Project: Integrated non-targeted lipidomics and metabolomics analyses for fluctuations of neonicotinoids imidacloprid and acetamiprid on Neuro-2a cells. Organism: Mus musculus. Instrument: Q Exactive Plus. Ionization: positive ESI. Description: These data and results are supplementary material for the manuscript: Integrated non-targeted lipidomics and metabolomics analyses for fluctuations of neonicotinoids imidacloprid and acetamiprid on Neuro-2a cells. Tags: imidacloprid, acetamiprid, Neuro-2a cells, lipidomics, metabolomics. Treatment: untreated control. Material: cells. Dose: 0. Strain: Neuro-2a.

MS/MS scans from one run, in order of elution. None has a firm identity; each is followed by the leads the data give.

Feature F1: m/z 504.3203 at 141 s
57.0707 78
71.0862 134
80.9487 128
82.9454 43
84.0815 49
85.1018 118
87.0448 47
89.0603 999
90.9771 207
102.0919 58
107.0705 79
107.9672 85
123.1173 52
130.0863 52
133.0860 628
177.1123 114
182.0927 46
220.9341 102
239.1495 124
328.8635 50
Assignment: Small ions: 107.0705 C4H11O3+, 102.0919 C5H12NO+, 89.0603 C4H9O2+, 85.1018 C6H13+, 71.0862 C5H11+, 57.0707 C4H9+. Often a marker: 89.0603 (polyethylene glycol unit); isomers are possible.

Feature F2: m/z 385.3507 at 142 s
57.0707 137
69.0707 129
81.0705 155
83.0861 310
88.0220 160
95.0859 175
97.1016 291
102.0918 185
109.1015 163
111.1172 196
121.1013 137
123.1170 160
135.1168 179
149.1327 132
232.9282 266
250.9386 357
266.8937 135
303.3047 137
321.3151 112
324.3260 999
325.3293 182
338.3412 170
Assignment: The ion is C23H46NO3+. What was isolated is the M+1 isotope of that ion.

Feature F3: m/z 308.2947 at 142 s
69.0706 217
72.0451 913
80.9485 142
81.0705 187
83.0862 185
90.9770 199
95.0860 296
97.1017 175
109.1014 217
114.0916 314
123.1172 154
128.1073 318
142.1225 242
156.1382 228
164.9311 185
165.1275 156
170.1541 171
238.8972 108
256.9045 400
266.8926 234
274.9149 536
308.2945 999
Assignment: Tentative composition C20H38NO+.
Fragment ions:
69.0706 C5H9+
72.0451 C3H6NO+
81.0705 C6H9+
83.0862 C6H11+
95.0860 C7H11+
97.1017 C7H13+
109.1014 C8H13+
114.0916 C6H12NO+
128.1073 C7H14NO+
142.1225 C8H16NO+
156.1382 C9H18NO+
165.1275 C11H17O+
170.1541 C10H20NO+
308.2945 C20H38NO+ (precursor)

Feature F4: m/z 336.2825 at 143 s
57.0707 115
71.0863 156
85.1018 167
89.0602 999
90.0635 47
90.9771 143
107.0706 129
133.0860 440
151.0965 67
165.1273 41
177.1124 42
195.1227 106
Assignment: [M+H]+ of C18H38O5; a weak lead is 2-[2-[2-(2-decoxyethoxy)ethoxy]ethoxy]ethanol, CCCCCCCCCCOCCOCCOCCOCCO or something close to it. What was isolated is the M+1 isotope of that ion.

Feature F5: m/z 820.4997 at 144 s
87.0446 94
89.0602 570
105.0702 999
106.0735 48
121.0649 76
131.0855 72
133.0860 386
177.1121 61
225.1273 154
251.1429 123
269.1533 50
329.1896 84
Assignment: Small ions: 131.0855 C10H11+, 105.0702 C8H9+, 89.0602 C4H9O2+, 87.0446 C4H7O2+. Often a marker: 89.0602 (polyethylene glycol unit); isomers are possible.

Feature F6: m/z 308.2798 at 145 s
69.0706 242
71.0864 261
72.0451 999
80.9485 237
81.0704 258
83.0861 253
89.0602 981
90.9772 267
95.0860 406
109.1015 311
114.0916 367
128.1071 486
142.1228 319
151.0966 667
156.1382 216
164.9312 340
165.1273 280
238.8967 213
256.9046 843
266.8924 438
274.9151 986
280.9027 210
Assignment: Tentative composition C16H38NO4+. This spectrum alone may not be enough to confirm it.
Fragment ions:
69.0706 C5H9+
71.0864 C5H11+
81.0704 C6H9+
83.0861 C6H11+
95.0860 C7H11+
109.1015 C8H13+
151.0966 C6H15O4+
156.1382 C9H18NO+
165.1273 C11H17O+

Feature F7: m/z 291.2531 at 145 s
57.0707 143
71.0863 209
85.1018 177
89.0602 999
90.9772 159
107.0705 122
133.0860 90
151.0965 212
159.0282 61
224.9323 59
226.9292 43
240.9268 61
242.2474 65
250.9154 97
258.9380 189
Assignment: [M+H]+ of C16H34O4; a weak lead is 2-[2-(2-decoxyethoxy)ethoxy]ethanol, CCCCCCCCCCOCCOCCOCCO or something close to it.
Structure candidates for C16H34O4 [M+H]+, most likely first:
69% 2-[2-(2-decoxyethoxy)ethoxy]ethanol, CCCCCCCCCCOCCOCCOCCO
31% not listed
Fragment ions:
57.0707 C4H9+
71.0863 C5H11+
85.1018 C6H13+
107.0705 C4H11O3+
151.0965 C6H15O4+

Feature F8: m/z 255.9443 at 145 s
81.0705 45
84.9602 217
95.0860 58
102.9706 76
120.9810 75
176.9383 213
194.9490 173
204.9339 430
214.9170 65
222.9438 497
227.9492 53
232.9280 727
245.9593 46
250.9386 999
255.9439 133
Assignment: Likely inorganic or metal-containing ion.

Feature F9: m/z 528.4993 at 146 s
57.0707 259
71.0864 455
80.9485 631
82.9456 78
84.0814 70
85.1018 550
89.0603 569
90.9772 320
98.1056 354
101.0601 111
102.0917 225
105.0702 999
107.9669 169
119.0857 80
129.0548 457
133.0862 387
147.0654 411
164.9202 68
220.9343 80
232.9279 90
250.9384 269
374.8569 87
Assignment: Tentative composition C32H66NO4+. Another ion of the same compound would help confirm this.
Fragment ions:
57.0707 C4H9+
71.0864 C5H11+
85.1018 C6H13+
101.0601 C5H9O2+
105.0702 C8H9+
119.0857 C9H11+
129.0548 C6H9O3+
147.0654 C6H11O4+

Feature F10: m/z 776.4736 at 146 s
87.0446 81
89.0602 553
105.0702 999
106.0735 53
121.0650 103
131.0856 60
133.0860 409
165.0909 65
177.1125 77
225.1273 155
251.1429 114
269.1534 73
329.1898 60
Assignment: Small ions: 131.0856 C10H11+, 121.0650 C8H9O+, 105.0702 C8H9+, 89.0602 C4H9O2+, 87.0446 C4H7O2+. Often a marker: 89.0602 (polyethylene glycol unit); isomers are possible.

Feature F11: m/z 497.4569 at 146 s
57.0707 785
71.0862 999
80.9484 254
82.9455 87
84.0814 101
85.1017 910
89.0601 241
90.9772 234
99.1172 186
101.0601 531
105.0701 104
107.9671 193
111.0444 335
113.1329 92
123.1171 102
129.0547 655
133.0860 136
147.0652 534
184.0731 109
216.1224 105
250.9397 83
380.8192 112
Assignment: Small ions: 113.1329 C8H17+, 111.0444 C6H7O2+, 105.0701 C8H9+, 101.0601 C5H9O2+, 99.1172 C7H15+, 89.0601 C4H9O2+, 85.1017 C6H13+, 84.0814 C5H10N+, 71.0862 C5H11+, 57.0707 C4H9+. Often a marker: 89.0601 (polyethylene glycol unit); isomers are possible.

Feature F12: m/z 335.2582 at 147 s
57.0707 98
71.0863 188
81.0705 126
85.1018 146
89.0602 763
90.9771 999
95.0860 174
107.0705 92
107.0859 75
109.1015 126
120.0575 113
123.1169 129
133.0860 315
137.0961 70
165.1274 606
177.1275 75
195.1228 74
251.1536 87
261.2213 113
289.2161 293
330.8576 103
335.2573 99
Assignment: Tentative composition C21H35O3+.
Fragment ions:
57.0707 C4H9+
71.0863 C5H11+
81.0705 C6H9+
85.1018 C6H13+
95.0860 C7H11+
107.0705 C4H11O3+
107.0859 C8H11+
109.1015 C8H13+
120.0575 C8H8O+•
137.0961 C9H13O+
165.1274 C11H17O+
177.1275 C12H17O+
261.2213 C18H29O+ (C3H6O2 lost)
289.2161 C19H29O2+ (C2H6O lost)
335.2573 C21H35O3+ (precursor)

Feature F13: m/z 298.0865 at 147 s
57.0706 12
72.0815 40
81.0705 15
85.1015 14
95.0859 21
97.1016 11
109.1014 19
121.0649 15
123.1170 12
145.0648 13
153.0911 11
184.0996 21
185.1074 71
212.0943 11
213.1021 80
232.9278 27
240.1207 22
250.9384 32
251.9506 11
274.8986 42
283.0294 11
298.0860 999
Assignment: Small ions: 109.1014 C8H13+, 97.1016 C7H13+, 95.0859 C7H11+, 85.1015 C6H13+, 81.0705 C6H9+, 72.0815 C4H10N+, 57.0706 C4H9+.

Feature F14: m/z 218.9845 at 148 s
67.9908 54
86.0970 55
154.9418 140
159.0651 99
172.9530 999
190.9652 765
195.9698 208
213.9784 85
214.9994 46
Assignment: Probably not a sample metabolite as such: iron adduct ion, FeC8H7N2O2+.

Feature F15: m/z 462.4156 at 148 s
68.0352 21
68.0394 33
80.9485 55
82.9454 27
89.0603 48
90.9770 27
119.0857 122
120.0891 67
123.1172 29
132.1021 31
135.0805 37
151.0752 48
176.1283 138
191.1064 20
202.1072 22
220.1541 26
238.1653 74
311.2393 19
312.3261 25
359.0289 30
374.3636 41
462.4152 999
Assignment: Tentative composition C26H56NO5+.
Structure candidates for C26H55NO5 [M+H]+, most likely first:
8% 2-[bis[2-(2-octoxyethoxy)ethyl]amino]ethanol, CCCCCCCCOCCOCCN(CCO)CCOCCOCCCCCCCC
7% CCCCCCCCCCCCCCCCOCCOCCOCCOCCOCCN
85% not listed
Fragment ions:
119.0857 C9H11+
132.1021 C6H14NO2+
135.0805 C9H11O+
151.0752 C9H11O2+
176.1283 C8H18NO3+
220.1541 C10H22NO4+
238.1653 C10H24NO5+
312.3261 C20H42NO+
374.3636 C22H48NO3+ (C4H8O2 lost)
462.4152 C26H56NO5+ (precursor)
